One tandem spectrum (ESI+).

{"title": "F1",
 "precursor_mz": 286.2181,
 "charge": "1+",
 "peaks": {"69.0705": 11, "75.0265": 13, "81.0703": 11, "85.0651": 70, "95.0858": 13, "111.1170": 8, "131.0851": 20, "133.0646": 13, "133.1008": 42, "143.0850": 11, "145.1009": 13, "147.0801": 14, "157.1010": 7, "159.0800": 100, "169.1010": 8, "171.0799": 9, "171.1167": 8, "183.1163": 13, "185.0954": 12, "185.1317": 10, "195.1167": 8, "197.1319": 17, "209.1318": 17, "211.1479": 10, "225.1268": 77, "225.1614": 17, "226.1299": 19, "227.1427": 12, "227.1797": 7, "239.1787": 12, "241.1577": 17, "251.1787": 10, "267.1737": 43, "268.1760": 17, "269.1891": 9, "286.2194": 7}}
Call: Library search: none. No formula scored well. Low-mass fragments fit 171.1167 C13H15+, 169.1010 C13H13+, 157.1010 C12H13+, 145.1009 C11H13+, 133.1008 C10H13+, 131.0851 C10H11+, 111.1170 C8H15+, 95.0858 C7H11+, 85.0651 C5H9O+, 81.0703 C6H9+, 69.0705 C5H9+. RT = 552 s

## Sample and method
Organisms in the study include: Bacteria, Fungi
Mass spectrometer: Q Exactive Plus
Run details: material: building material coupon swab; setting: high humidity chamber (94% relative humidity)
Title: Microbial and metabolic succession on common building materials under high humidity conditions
Keywords: metabolomics, built environment
